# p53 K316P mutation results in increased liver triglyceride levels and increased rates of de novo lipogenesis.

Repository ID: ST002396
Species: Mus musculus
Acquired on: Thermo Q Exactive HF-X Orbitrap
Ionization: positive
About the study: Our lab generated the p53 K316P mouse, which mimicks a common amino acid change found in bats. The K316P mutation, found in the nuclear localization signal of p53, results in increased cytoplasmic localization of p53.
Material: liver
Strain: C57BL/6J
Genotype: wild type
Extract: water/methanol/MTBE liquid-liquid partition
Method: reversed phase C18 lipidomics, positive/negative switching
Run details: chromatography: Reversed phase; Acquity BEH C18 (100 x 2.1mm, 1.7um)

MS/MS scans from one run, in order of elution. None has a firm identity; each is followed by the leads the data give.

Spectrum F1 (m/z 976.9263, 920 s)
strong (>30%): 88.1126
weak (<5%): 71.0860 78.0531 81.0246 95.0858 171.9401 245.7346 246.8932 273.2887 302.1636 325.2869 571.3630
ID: Best ion formula, uncertain: C62H122NO6+. Estimated probability 0.73.

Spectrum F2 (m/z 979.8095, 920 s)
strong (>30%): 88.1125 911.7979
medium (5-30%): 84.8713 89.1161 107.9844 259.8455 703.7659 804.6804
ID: Best ion formula, uncertain: C61H112KO6+. Another ion of the same compound would help confirm this. Much of the strong signal is not assigned to this ion.

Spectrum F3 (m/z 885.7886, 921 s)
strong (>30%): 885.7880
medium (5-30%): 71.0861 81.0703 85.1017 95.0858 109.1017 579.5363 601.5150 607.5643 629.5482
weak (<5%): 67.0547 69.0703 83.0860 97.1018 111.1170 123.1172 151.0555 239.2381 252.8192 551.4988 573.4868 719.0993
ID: The ion is C55H106NaO6+. Class: Glycerolipids. Estimated probability 0.94.
Fragment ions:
885.7880 C55H106NaO6+ (precursor)
629.5482 C39H74NaO4+
607.5643 C37H76NaO4+
573.4868 C35H66NaO4+
239.2381 C16H31O+
151.0555 C12H7+
123.1172 C9H15+
111.1170 C8H15+
109.1017 C8H13+
97.1018 C7H13+
95.0858 C7H11+
85.1017 C6H13+
83.0860 C6H11+
81.0703 C6H9+
71.0861 C5H11+
69.0703 C5H9+
67.0547 C5H7+

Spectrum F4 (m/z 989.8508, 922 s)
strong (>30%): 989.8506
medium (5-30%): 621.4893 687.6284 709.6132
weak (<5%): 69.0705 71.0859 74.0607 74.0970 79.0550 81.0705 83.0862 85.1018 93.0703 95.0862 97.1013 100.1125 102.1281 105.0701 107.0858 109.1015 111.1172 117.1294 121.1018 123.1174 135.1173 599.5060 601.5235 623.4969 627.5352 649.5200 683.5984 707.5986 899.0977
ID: C63H114NaO6+; most likely C63H114O6 as [M+Na]+. No structure assigned. This scan alone may not settle the call. Estimated probability 0.86.
Fragment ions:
989.8506 C63H114NaO6+ (precursor)
649.5200 C41H70NaO4+
621.4893 C39H66NaO4+
601.5235 C39H69O4+
135.1173 C10H15+
123.1174 C9H15+
121.1018 C9H13+
111.1172 C8H15+
109.1015 C8H13+
107.0858 C8H11+
105.0701 C8H9+
97.1013 C7H13+
95.0862 C7H11+
93.0703 C7H9+
85.1018 C6H13+
83.0862 C6H11+
81.0705 C6H9+
79.0550 C6H7+
71.0859 C5H11+
69.0705 C5H9+

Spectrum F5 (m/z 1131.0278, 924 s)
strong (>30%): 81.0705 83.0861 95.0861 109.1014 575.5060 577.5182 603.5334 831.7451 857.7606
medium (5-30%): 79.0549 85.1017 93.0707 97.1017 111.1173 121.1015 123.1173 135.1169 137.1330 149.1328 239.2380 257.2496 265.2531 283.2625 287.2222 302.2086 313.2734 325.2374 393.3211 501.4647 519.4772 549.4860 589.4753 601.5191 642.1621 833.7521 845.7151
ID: Best ion formula, uncertain: C71H136NO8+. Estimated probability 0.67.
Fragment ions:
857.7606 C55H101O6+
845.7151 C52H95NO7+•
831.7451 C53H99O6+
519.4772 C34H63O3+
393.3211 C21H45O6+
325.2374 C19H33O4+
313.2734 C19H37O3+
287.2222 C16H31O4+
265.2531 C18H33O+
257.2496 C16H33O2+
239.2380 C16H31O+
149.1328 C11H17+
137.1330 C10H17+
135.1169 C10H15+
123.1173 C9H15+
121.1015 C9H13+
111.1173 C8H15+
109.1014 C8H13+
97.1017 C7H13+
95.0861 C7H11+
93.0707 C7H9+
85.1017 C6H13+
83.0861 C6H11+
81.0705 C6H9+
79.0549 C6H7+

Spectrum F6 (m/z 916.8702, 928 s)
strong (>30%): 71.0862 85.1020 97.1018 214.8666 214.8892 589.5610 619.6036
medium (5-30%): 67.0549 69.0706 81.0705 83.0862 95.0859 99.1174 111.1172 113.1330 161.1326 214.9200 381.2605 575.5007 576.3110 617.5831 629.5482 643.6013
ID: Best ion formula, uncertain: C59H114NO5+.
Fragment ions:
619.6036 C41H79O3+
161.1326 C12H17+
113.1330 C8H17+
111.1172 C8H15+
99.1174 C7H15+
97.1018 C7H13+
95.0859 C7H11+
85.1020 C6H13+
83.0862 C6H11+
81.0705 C6H9+
71.0862 C5H11+
69.0706 C5H9+
67.0549 C5H7+

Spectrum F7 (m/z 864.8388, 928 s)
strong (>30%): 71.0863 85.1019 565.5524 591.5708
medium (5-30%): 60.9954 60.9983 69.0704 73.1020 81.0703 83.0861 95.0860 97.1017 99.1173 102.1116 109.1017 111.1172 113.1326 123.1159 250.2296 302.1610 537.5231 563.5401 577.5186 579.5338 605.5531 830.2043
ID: Best ion formula, uncertain: C55H110NO5+.
Fragment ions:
591.5708 C39H75O3+
563.5401 C37H71O3+
113.1326 C8H17+
111.1172 C8H15+
109.1017 C8H13+
99.1173 C7H15+
97.1017 C7H13+
95.0860 C7H11+
85.1019 C6H13+
83.0861 C6H11+
81.0703 C6H9+
73.1020 C5H13+
71.0863 C5H11+
69.0704 C5H9+

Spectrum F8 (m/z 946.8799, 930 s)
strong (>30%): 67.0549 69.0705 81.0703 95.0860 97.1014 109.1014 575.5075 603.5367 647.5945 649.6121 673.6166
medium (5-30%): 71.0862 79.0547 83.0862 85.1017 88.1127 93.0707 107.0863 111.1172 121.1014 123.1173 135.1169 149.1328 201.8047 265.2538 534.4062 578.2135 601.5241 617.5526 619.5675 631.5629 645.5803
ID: The ion is C60H116NO6+. Estimated probability 0.99.
Fragment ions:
673.6166 C44H81O4+
619.5675 C40H75O4+
617.5526 C40H73O4+
603.5367 C39H71O4+
575.5075 C37H67O4+
265.2538 C18H33O+
149.1328 C11H17+
135.1169 C10H15+
123.1173 C9H15+
121.1014 C9H13+
111.1172 C8H15+
109.1014 C8H13+
107.0863 C8H11+
97.1014 C7H13+
95.0860 C7H11+
93.0707 C7H9+
85.1017 C6H13+
83.0862 C6H11+
81.0703 C6H9+
79.0547 C6H7+
71.0862 C5H11+
69.0705 C5H9+
67.0549 C5H7+

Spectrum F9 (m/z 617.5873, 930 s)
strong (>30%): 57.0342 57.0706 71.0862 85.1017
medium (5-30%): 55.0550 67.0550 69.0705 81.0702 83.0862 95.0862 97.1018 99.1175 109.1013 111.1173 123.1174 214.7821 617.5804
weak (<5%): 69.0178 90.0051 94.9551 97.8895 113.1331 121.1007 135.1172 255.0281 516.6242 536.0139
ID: Formula candidates: C41H77O3+ (89% of fragment height). If right, neutral C41H76O3, [M+H]+. If C41H77O3+: peaks explained: 135.1172 C10H15+, 123.1174 C9H15+, 111.1173 C8H15+, 109.1013 C8H13+, 99.1175 C7H15+, 97.1018 C7H13+, 95.0862 C7H11+, 85.1017 C6H13+, 83.0862 C6H11+, 81.0702 C6H9+, 71.0862 C5H11+, 69.0705 C5H9+, 67.0550 C5H7+, 57.0706 C4H9+, 57.0342 C3H5O+, 55.0550 C4H7+. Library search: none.

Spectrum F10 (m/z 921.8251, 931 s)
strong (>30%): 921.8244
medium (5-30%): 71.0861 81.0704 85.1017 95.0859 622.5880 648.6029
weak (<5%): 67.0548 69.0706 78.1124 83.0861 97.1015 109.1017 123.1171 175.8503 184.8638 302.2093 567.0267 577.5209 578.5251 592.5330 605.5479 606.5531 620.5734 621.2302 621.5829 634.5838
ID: Best ion formula, uncertain: C59H110NaO5+.
Fragment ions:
921.8244 C59H110NaO5+ (precursor)
605.5479 C37H74NaO4+
123.1171 C9H15+
109.1017 C8H13+
97.1015 C7H13+
95.0859 C7H11+
85.1017 C6H13+
83.0861 C6H11+
81.0704 C6H9+
71.0861 C5H11+
69.0706 C5H9+
67.0548 C5H7+

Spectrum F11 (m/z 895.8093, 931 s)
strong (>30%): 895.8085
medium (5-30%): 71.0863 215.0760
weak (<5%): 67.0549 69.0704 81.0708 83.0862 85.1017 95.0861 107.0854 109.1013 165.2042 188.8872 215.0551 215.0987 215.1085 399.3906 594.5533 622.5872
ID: Best ion formula, uncertain: C57H108NaO5+. Another ion of the same compound would help confirm this. Estimated probability 0.87.
Fragment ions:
895.8085 C57H108NaO5+ (precursor)
215.1085 C14H15O2+
109.1013 C8H13+
107.0854 C8H11+
95.0861 C7H11+
85.1017 C6H13+
83.0862 C6H11+
81.0708 C6H9+
71.0863 C5H11+
69.0704 C5H9+
67.0549 C5H7+

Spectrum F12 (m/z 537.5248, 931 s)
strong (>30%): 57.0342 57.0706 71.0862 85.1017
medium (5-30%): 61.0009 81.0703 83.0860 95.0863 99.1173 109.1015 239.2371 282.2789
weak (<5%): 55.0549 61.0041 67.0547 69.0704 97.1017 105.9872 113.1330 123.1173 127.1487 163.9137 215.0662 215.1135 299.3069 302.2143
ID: Best ion formula, uncertain: C35H69O3+. Estimated probability 0.60.
Fragment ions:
239.2371 C16H31O+
113.1330 C8H17+
109.1015 C8H13+
99.1173 C7H15+
95.0863 C7H11+
85.1017 C6H13+
83.0860 C6H11+
81.0703 C6H9+
71.0862 C5H11+
69.0704 C5H9+
67.0547 C5H7+
57.0706 C4H9+
57.0342 C3H5O+

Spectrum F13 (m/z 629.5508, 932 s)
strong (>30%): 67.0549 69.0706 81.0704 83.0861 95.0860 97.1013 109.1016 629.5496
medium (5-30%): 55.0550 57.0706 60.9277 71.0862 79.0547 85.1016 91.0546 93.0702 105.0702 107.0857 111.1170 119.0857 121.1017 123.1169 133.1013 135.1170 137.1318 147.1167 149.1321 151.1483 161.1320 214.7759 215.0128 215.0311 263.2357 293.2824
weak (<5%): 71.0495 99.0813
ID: Best ion formula, uncertain: C41H73O4+. Estimated probability 0.74.
Fragment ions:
629.5496 C41H73O4+ (precursor)
151.1483 C11H19+
149.1321 C11H17+
147.1167 C11H15+
135.1170 C10H15+
133.1013 C10H13+
123.1169 C9H15+
121.1017 C9H13+
119.0857 C9H11+
111.1170 C8H15+
109.1016 C8H13+
107.0857 C8H11+
105.0702 C8H9+
99.0813 C6H11O+
97.1013 C7H13+
95.0860 C7H11+
93.0702 C7H9+
91.0546 C7H7+
85.1016 C6H13+
83.0861 C6H11+
81.0704 C6H9+
79.0547 C6H7+
71.0862 C5H11+
71.0495 C4H7O+
69.0706 C5H9+
67.0549 C5H7+
57.0706 C4H9+
55.0550 C4H7+

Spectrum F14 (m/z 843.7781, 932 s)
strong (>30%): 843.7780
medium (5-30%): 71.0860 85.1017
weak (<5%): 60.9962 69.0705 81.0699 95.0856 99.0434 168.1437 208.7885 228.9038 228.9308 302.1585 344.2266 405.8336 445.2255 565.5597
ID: C53H104NaO5+; most likely C53H104O5 as [M+Na]+. No structure assigned. This scan alone may not settle the call. Estimated probability 0.80.
Fragment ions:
843.7780 C53H104NaO5+ (precursor)
565.5597 C37H73O3+
95.0856 C7H11+
85.1017 C6H13+
81.0699 C6H9+
71.0860 C5H11+
69.0705 C5H9+

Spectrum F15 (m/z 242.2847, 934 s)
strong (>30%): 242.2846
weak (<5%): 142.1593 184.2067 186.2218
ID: [M]+ of C16H36N; probably Tetrabutylammonium, CCCC[N+](CCCC)(CCCC)CCCC or a near isomer. Estimated probability 0.88.
Fragment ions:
242.2846 C16H36N+ (precursor)
186.2218 C12H28N+ loss of C4H8
184.2067 C12H26N+ loss of C4H10
142.1593 C9H20N+
Chance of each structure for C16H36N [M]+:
Tetrabutylammonium, CCCC[N+](CCCC)(CCCC)CCCC (48%)
not listed (52%)

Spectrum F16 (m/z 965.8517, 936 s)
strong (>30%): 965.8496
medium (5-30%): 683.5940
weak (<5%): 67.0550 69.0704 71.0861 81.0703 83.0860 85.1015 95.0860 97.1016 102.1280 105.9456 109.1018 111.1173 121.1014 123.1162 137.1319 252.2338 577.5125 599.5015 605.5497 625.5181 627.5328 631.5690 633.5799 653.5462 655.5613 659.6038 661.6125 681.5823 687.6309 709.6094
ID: The ion is C61H114NaO6+. Class: Glycerolipids. Estimated probability 0.91.
Fragment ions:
965.8496 C61H114NaO6+ (precursor)
681.5823 C43H78NaO4+
633.5799 C39H78NaO4+
631.5690 C41H75O4+
627.5328 C39H72NaO4+
625.5181 C39H70NaO4+
599.5015 C37H68NaO4+
121.1014 C9H13+
111.1173 C8H15+
109.1018 C8H13+
97.1016 C7H13+
95.0860 C7H11+
85.1015 C6H13+
83.0860 C6H11+
81.0703 C6H9+
71.0861 C5H11+
69.0704 C5H9+
67.0550 C5H7+
